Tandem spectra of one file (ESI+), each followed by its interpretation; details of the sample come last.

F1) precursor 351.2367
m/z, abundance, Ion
227.1999, 100, C14H27O2+
101.0593, 84, C5H9O2+
89.0593, 67, C4H9O2+
151.0959, 34, C6H15O4+
87.0437, 33, C4H7O2+
57.0697, 26, C4H9+
133.0854, 25, C6H13O3+
71.0853, 23, C5H11+
228.2032, 21, 
85.1008, 21, C6H13+
59.0489, 10, C3H7O+
195.1219, 9, C8H19O5+
115.0749, 6, C6H11O2+
335.2782, 5, 
107.0697, 4, C4H11O3+
73.0282, 4, C3H5O2+
99.1165, 3, 
83.0853, 3, 
177.1115, 3, 
117.0908, 3, 
102.0626, 2, 
86.1043, 2, 
95.0852, 2, 
Interpretation: Ion C17H35O7+, likely [M+H]+ of C17H34O7; structure open. Estimated probability 0.88. Observed at 29.6 min.

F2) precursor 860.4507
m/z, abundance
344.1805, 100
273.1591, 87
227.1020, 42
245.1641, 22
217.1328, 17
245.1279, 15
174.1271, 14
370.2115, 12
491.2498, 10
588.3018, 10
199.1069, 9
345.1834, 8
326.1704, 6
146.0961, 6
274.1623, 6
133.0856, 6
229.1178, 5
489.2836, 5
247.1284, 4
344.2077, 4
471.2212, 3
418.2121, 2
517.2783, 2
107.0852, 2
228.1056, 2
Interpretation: Fragments with one fitting formula: 174.1271 C12H16N+, 146.0961 C10H12N+, 133.0856 C6H13O3+. Observed at 29.4 min.

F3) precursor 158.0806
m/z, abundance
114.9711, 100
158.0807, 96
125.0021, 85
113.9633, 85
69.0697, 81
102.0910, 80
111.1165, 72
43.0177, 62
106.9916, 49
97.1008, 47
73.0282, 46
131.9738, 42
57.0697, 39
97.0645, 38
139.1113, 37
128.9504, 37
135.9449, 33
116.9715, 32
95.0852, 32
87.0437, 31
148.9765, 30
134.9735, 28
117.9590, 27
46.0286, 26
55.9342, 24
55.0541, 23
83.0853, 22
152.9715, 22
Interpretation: Ion formula probably C7H12NO3+. The call may need more than this one scan. Observed at 29.5 min.

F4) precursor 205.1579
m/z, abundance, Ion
87.0437, 100, 
73.0281, 72, 
121.1007, 62, C9H13+ (loss of C5H8O)
205.1580, 45, C14H21O+ (precursor)
149.1319, 43, C11H17+ (loss of C3H4O)
128.9706, 42, 
57.0697, 41, C4H9+
95.0851, 38, C7H11+
109.1007, 35, C8H13+ (loss of C6H8O)
135.1164, 33, C10H15+ (loss of C4H6O)
176.9711, 32, 
178.9996, 30, 
81.0696, 29, C6H9+
145.9767, 28, 
73.0645, 23, C4H9O+
123.1163, 21, C9H15+ (loss of C5H6O)
107.0851, 21, C8H11+ (loss of C6H10O)
71.0853, 18, C5H11+
114.9712, 18, 
69.0697, 15, C5H9+
160.0964, 15, 
129.9544, 15, 
147.1163, 14, C11H15+ (loss of C3H6O)
187.1476, 14, C14H19+ (loss of H2O)
149.0228, 13, 
194.9819, 13, 
145.1006, 12, C11H13+ (loss of C3H8O)
157.9894, 11, 
Interpretation: Ion formula C14H21O+; adduct and structure open. Estimated probability 0.96. Observed at 29.7 min.

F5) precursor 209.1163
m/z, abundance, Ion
73.0645, 100, C4H9O+
74.0679, 52, 
59.0489, 35, C3H7O+
89.0593, 15, 
191.1423, 14, 
151.1112, 13, C10H15O+ (loss of C2H2O2)
209.1175, 12, C12H17O3+ (precursor)
191.1061, 12, C12H15O2+ (loss of H2O)
57.0697, 10, C4H9+
60.0523, 10, 
133.1007, 9, C10H13+ (loss of C2H4O3)
149.0956, 9, C10H13O+ (loss of C2H4O2)
57.0333, 8, C3H5O+
173.1317, 8, 
107.0852, 8, C8H11+
123.0799, 7, C8H11O+ (loss of C4H6O2)
163.1109, 7, C11H15O+ (loss of CH2O2)
121.1007, 7, C9H13+ (loss of C3H4O3)
71.0488, 6, C4H7O+
93.0694, 6, C7H9+
95.0851, 6, C7H11+
109.1008, 6, C8H13+
123.1166, 5, C9H15+ (loss of C3H2O3)
69.0696, 5, C5H9+
111.0799, 5, C7H11O+ (loss of C5H6O2)
99.0436, 5, C5H7O2+
135.0800, 5, C9H11O+ (loss of C3H6O2)
119.0852, 5, C9H11+ (loss of C3H6O3)
Interpretation: Ion C12H17O3+, likely [M+H]+ of C12H16O3; structure open. Estimated probability 0.86. Observed at 29.1 min.

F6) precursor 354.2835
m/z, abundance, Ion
87.0437, 100, C4H7O2+
59.0489, 60, C3H7O+
117.0906, 25, C6H13O2+
89.0593, 14, C4H9O2+
143.1063, 11, C8H15O2+
101.0592, 8, C5H9O2+
73.0281, 8, C3H5O2+
308.9002, 6, 
175.1322, 5, C9H19O3+
133.0855, 4, C6H13O3+
71.0853, 4, C5H11+
90.0627, 4, 
57.0697, 4, C4H9+
57.0333, 4, C3H5O+
88.0471, 4, 
85.1009, 4, 
91.0570, 3, 
134.0888, 3, 
109.1008, 3, 
69.0696, 3, 
285.0092, 2, 
81.0697, 2, 
99.0801, 2, 
123.1165, 2, 
83.0852, 2, 
Interpretation: Ion C17H40NO6+, likely [M+NH4]+ of C17H36O6; structure open. Likely class: Organooxygen compounds. Estimated probability 0.82. Observed at 29.3 min.
Structure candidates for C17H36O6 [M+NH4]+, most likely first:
CCOCC(C)OCC(C)OCC(C)OCC(C)OCC(C)O 10%
CCOC(C)COC(C)COC(C)COC(C)COC(C)CO 4%
other 86%

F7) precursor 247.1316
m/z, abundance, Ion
226.9223, 100, 
59.0490, 90, C3H7O+
221.0463, 82, 
161.0955, 72, C11H13O+ (loss of C4H6O2)
57.0697, 46, C4H9+
115.0750, 46, C6H11O2+
193.1214, 39, C12H17O2+ (loss of C3H2O)
231.1373, 36, 
101.0591, 26, C5H9O2+
71.0852, 22, C5H11+
144.9941, 21, 
81.0697, 20, C6H9+
189.1270, 20, C13H17O+ (loss of C2H2O2)
203.1426, 19, C14H19O+ (loss of CO2)
97.0645, 19, C6H9O+
176.9715, 19, 
73.0282, 18, C3H5O2+
69.0697, 18, C5H9+
57.0333, 17, C3H5O+
89.0595, 16, 
95.0851, 16, C7H11+
203.0364, 16, 
133.1007, 13, C10H13+
163.0047, 13, 
109.0645, 13, C7H9O+
191.1059, 13, C12H15O2+ (loss of C3H4O)
225.8853, 12, 
84.9594, 12, 
Interpretation: Ion formula probably C15H19O3+. Estimated probability 0.89. Observed at 29.4 min.

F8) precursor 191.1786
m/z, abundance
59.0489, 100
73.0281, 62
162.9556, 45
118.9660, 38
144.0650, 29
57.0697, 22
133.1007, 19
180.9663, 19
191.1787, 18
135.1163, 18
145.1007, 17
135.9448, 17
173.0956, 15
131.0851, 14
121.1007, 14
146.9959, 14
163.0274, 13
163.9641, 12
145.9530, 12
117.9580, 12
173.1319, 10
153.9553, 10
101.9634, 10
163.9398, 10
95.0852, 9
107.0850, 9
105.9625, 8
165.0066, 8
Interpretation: Ion formula probably C14H23+. The call may need more than this one scan. Some main peaks are unassigned, so the spectrum may be mixed. Observed at 29.3 min.

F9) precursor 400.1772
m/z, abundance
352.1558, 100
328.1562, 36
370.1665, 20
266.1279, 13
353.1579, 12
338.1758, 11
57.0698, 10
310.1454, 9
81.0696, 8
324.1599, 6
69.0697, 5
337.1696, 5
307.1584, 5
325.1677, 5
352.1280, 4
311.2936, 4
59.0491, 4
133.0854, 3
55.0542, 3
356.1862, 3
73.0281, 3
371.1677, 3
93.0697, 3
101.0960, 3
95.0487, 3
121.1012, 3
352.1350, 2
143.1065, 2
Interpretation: Neutral losses: CH2O to 370.1665. Fragments with one fitting formula: 81.0696 C6H9+, 57.0698 C4H9+. Observed at 29.5 min.

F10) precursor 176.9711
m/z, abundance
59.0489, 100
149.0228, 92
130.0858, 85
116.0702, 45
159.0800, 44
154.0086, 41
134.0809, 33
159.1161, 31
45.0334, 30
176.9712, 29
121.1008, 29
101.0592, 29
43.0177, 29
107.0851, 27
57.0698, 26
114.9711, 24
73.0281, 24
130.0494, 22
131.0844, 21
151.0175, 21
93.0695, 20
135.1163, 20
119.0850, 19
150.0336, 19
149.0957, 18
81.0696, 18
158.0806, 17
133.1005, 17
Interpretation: Unknown. Observed at 29.3 min.

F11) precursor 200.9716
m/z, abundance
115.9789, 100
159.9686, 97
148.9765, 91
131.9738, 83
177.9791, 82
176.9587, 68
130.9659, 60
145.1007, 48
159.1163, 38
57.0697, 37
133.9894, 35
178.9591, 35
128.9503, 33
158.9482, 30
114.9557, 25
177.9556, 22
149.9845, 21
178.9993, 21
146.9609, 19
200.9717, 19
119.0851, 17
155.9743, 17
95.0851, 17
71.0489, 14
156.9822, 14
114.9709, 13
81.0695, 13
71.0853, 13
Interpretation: Reads as inorganic or metal-containing ion. Estimated probability 0.80. Observed at 29.4 min.

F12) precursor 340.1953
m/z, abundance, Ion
106.0494, 100, 
73.0282, 38, C3H5O2+
87.0437, 35, C4H7O2+
101.0593, 22, C5H9O2+
59.0489, 21, C3H7O+
60.0442, 16, 
95.0852, 14, C7H11+
69.0697, 10, C5H9+
81.0696, 9, C6H9+
172.1412, 9, 
57.0698, 9, C4H9+
88.0390, 8, 
109.1009, 8, C8H13+
83.0852, 8, C6H11+
117.0907, 8, C6H13O2+
120.0650, 7, 
121.1008, 7, C9H13+
123.1162, 7, C9H15+
103.0750, 6, C5H11O2+
161.1321, 6, C12H17+
67.0540, 6, C5H7+
135.1166, 5, C10H15+
107.0853, 5, C8H11+
171.1377, 5, C10H19O2+
102.0629, 5, 
74.0962, 5, 
323.1292, 5, 
145.1005, 5, C11H13+
Interpretation: Ion formula C14H30NO8+; adduct and structure open. This scan alone may not settle the call. Estimated probability 0.95. Observed at 29.2 min.

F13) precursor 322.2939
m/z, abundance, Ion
89.0594, 100, 
151.0960, 76, C6H15O4+
57.0697, 57, C4H9+
171.1373, 53, C10H19O2+
71.0853, 44, C5H11+
85.1008, 35, C6H13+
199.1686, 34, 
133.0855, 33, 
73.0281, 31, C3H5O2+
59.0490, 19, C3H7O+
87.0438, 18, C4H7O2+
101.0593, 16, C5H9O2+
99.1165, 11, C7H15+
172.1408, 10, 
252.8721, 8, 
107.0698, 7, C4H11O3+
69.0696, 7, C5H9+
115.0750, 7, C6H11O2+
305.2678, 7, C17H37O4+ (loss of NH3)
90.0628, 5, 
83.0854, 5, C6H11+
86.1041, 5, 
95.0853, 5, C7H11+
215.8802, 4, 
107.0853, 4, 
84.9595, 4, 
103.0748, 4, 
74.0962, 3, 
Interpretation: [M+NH4]+ of C17H36O4; a weak lead is 2-[2-(2-undecoxyethoxy)ethoxy]ethanol, CCCCCCCCCCCOCCOCCOCCO or something close to it. Likely class: Organooxygen compounds. Estimated probability 0.50. Observed at 29.7 min.

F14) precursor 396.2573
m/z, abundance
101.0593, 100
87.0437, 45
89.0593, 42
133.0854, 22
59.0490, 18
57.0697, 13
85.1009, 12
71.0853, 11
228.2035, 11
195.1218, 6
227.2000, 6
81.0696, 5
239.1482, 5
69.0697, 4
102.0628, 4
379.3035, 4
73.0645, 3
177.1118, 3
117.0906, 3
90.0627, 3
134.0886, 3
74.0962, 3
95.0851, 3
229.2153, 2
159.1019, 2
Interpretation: Formula candidates: C18H38NO8+ (87% of fragment height). Top candidate: [M+NH4]+ of C18H34O8. Assuming C18H38NO8+: peaks explained: 239.1482 C10H23O6+, 227.2000 C14H27O2+, 195.1218 C8H19O5+, 133.0854 C6H13O3+, 101.0593 C5H9O2+, 89.0593 C4H9O2+, 87.0437 C4H7O2+, 85.1009 C6H13+, 81.0696 C6H9+, 71.0853 C5H11+, 69.0697 C5H9+, 59.0490 C3H7O+, 57.0697 C4H9+. Observed at 29.7 min.

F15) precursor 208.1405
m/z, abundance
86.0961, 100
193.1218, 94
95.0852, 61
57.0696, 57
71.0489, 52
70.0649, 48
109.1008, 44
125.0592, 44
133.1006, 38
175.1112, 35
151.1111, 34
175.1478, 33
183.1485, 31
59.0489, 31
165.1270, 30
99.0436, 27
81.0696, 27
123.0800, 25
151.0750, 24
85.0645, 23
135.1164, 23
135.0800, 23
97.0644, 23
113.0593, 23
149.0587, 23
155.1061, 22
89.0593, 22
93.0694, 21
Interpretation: Fragments with one fitting formula: 109.1008 C8H13+, 97.0644 C6H9O+, 95.0852 C7H11+, 86.0961 C5H12N+, 85.0645 C5H9O+, 81.0696 C6H9+, 71.0489 C4H7O+, 70.0649 C4H8N+, 59.0489 C3H7O+, 57.0696 C4H9+. Observed at 29.4 min.

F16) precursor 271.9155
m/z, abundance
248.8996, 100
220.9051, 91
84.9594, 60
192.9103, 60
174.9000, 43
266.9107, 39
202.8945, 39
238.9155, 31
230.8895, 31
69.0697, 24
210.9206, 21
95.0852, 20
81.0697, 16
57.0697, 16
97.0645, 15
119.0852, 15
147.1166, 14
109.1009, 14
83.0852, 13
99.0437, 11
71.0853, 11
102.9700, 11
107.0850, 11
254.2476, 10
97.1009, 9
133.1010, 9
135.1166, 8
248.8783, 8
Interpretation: Fragments with one fitting formula: 71.0853 C5H11+, 69.0697 C5H9+, 57.0697 C4H9+. Observed at 29.5 min.

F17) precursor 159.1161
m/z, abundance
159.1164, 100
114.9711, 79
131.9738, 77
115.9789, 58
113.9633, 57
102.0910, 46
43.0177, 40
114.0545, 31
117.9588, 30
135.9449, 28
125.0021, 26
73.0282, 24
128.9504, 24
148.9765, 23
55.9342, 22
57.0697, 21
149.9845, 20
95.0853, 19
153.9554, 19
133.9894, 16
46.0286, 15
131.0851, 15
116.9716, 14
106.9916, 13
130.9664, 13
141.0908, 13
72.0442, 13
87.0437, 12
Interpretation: Neutral losses: C2H4 to 131.0851. Fragments with one fitting formula: 131.0851 C10H11+, 95.0853 C7H11+, 57.0697 C4H9+. Observed at 29.7 min.

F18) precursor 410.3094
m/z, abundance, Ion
171.1373, 100, C10H19O2+
101.0594, 83, C5H9O2+
89.0593, 56, C4H9O2+
199.1688, 40, C12H23O2+
87.0438, 34, C4H7O2+
133.0856, 33, C6H13O3+
57.0697, 24, C4H9+
59.0489, 23, C3H7O+
115.0750, 18, C6H11O2+
74.0961, 18, 
71.0854, 15, C5H11+
85.1008, 15, C6H13+
239.1481, 13, C10H23O6+
195.1220, 12, C8H19O5+
69.0696, 12, C5H9+
117.0909, 11, C6H13O2+
90.0628, 10, 
121.0280, 9, C7H5O2+
95.0852, 9, C7H11+
93.0695, 8, C7H9+
196.1254, 8, 
364.3123, 8, 
401.1648, 8, 
107.0695, 8, C4H11O3+
367.1742, 7, 
81.0695, 7, C6H9+
317.0804, 7, 
102.0627, 7, 
Interpretation: Ion C20H44NO7+, likely [M+NH4]+ of C20H40O7; structure open. Estimated probability 0.87. Observed at 29.4 min.

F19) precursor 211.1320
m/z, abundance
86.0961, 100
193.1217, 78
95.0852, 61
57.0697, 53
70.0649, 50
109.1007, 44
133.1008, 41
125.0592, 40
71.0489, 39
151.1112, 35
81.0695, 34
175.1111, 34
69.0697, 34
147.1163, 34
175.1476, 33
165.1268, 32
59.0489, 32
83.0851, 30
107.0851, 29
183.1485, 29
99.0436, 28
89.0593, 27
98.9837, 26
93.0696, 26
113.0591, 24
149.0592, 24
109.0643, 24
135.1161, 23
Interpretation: Neutral losses: H2O to 193.1217, 2 H2O to 175.1111, C2H4O2 to 151.1112, CH2O2 + H2O to 147.1163. Fragments with one fitting formula: 165.1268 C11H17O+, 151.1112 C10H15O+, 147.1163 C11H15+, 135.1161 C10H15+, 133.1008 C10H13+, 125.0592 C7H9O2+, 113.0591 C6H9O2+, 109.1007 C8H13+, 109.0643 C7H9O+, 107.0851 C8H11+, 99.0436 C5H7O2+, 95.0852 C7H11+, 93.0696 C7H9+, 89.0593 C4H9O2+, 86.0961 C5H12N+, 83.0851 C6H11+, 81.0695 C6H9+, 71.0489 C4H7O+, 69.0697 C5H9+, 59.0489 C3H7O+, 57.0697 C4H9+. Observed at 29.3 min.

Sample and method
Organism: Archangium primigenium
Acquired on: Orbitrap Fusion
Method: Orbitrap Fusion
Data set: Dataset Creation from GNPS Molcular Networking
Keywords: Archangium
MassIVE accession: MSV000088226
